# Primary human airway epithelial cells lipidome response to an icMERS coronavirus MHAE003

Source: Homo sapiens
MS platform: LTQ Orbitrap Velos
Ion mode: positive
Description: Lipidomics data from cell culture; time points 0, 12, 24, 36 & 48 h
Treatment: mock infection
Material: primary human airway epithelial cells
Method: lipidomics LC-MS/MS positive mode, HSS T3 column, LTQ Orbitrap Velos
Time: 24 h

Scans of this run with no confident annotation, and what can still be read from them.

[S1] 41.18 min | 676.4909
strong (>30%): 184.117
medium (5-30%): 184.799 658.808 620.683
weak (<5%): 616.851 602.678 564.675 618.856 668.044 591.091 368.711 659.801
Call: Ion formula probably C36H71NO8P+. A better scan would help confirm this. Some main peaks are unassigned, so the spectrum may be mixed.

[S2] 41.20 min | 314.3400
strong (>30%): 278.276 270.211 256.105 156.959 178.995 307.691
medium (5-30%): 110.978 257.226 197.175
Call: Ion formula probably C20H44NO+. A better scan would help confirm this. Some main peaks are unassigned, so the spectrum may be mixed.

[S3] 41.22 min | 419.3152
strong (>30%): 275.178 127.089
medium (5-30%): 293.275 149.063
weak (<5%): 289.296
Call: Ion formula C26H43O4+; adduct and structure open. A better scan would help confirm this. Some main peaks are unassigned, so the spectrum may be mixed.

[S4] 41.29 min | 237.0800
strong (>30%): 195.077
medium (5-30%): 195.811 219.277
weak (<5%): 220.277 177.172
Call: Ion formula probably C10H13N4OS+. Some main peaks are unassigned, so the spectrum may be mixed.

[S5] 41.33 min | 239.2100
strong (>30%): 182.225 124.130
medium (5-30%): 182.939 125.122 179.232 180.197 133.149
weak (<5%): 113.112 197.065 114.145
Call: Ion formula C14H27N2O+; adduct and structure open. A better scan would help confirm this. Some main peaks are unassigned, so the spectrum may be mixed.

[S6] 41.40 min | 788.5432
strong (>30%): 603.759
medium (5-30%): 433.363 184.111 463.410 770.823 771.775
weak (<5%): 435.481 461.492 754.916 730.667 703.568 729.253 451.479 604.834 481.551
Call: Ion formula probably C42H79NO10P+. Some main peaks are unassigned, so the spectrum may be mixed.

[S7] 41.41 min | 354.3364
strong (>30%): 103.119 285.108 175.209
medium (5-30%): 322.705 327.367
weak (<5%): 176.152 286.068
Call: Ion formula probably C22H44NO2+. Some main peaks are unassigned, so the spectrum may be mixed.

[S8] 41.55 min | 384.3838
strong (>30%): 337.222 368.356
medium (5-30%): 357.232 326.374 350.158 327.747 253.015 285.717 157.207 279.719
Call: Ion formula probably C24H50NO2+. Some main peaks are unassigned, so the spectrum may be mixed.

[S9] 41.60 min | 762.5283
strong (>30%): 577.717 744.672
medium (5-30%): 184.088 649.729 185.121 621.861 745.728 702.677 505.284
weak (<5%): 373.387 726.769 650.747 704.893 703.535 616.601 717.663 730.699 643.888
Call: Ion formula C40H77NO10P+; adduct and structure open. A better scan would help confirm this. Some main peaks are unassigned, so the spectrum may be mixed.

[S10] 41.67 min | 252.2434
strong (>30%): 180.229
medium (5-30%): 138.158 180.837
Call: Ion formula C15H30N3+; adduct and structure open. A better scan would help confirm this. Some main peaks are unassigned, so the spectrum may be mixed.

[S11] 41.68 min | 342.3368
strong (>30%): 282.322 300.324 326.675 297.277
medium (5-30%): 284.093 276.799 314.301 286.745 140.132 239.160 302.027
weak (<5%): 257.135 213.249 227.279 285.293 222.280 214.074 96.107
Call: Ion formula probably C21H44NO2+. Some main peaks are unassigned, so the spectrum may be mixed.

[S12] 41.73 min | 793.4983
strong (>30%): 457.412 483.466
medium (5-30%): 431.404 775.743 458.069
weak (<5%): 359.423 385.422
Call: Ion formula probably C42H75NaO10P+. This ion alone may not settle the call.

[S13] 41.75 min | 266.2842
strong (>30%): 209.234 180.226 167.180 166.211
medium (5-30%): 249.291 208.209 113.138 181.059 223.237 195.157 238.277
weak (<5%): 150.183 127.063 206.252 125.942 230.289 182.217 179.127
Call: Ion formula probably C18H36N+. Some main peaks are unassigned, so the spectrum may be mixed.

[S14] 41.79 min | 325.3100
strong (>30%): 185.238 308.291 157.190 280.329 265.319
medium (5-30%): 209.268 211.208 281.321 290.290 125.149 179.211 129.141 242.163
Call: Ion formula C21H41O2+; adduct and structure open. A better scan would help confirm this. Some main peaks are unassigned, so the spectrum may be mixed.

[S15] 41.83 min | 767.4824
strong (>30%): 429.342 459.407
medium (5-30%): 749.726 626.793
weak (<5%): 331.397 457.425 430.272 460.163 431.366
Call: Ion formula C40H73NaO10P+; adduct and structure open. A better scan would help confirm this.

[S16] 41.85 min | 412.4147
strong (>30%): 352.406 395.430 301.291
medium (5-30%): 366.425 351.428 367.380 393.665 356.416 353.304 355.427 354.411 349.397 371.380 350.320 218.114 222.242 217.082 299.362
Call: Ion formula probably C26H54NO2+.

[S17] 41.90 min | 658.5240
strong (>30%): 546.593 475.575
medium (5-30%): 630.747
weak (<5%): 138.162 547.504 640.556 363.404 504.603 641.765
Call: Reads as inorganic or metal-containing ion. A better scan would help confirm this. Confidence 0.78.

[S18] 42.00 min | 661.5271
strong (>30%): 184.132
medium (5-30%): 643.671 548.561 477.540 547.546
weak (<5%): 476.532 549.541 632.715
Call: Ion formula probably C36H74N2O6P+. A better scan would help confirm this.

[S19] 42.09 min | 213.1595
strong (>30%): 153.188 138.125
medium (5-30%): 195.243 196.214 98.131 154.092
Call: Ion formula C11H21N2O2+; adduct and structure open. A better scan would help confirm this. Some main peaks are unassigned, so the spectrum may be mixed.

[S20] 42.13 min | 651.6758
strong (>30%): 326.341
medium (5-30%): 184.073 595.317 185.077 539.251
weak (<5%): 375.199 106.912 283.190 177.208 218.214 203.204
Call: Ion formula probably C42H87N2O2+. Confidence 0.52.
Annotated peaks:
326.341 C21H44NO+

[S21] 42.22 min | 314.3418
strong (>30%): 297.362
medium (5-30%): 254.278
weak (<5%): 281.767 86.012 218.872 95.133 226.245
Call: Ion formula probably C20H44NO+. A better scan would help confirm this. Some main peaks are unassigned, so the spectrum may be mixed.

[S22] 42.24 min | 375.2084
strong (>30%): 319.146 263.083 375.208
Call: Ion formula probably C22H32O3P+. Likely class: Benzene and substituted derivatives. Confidence 0.64.
Annotated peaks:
375.208 C22H32O3P+ precursor
319.146 C18H24O3P+ loss of C4H8
263.083 C14H16O3P+
Structure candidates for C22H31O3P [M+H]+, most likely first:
bis(2-tert-butyl-4-methylphenyl) hydrogen phosphite, Cc1ccc(OP(O)Oc2ccc(C)cc2C(C)(C)C)c(C(C)(C)C)c1 (0.07)
bis(4-tert-butyl-2-methylphenyl) hydrogen phosphite, Cc1cc(C(C)(C)C)ccc1OP(O)Oc1ccc(C(C)(C)C)cc1C (0.05)
not listed (0.88)

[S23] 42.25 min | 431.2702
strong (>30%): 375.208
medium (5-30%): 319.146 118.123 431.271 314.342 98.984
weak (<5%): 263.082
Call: Losses from the precursor: C4H8 to 375.208. Low-mass fragments fit 118.123 C6H16NO+.

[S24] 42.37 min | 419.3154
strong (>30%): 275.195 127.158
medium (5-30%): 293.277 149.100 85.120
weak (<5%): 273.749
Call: Ion formula probably C26H43O4+. A better scan would help confirm this. Some main peaks are unassigned, so the spectrum may be mixed.

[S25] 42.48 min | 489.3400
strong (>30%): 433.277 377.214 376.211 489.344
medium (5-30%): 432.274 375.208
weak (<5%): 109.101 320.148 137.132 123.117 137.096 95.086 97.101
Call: Losses from the precursor: C4H8 to 433.277. Tentative formulas, best first: C26H49O8+ (score 0.35, explains 82%).
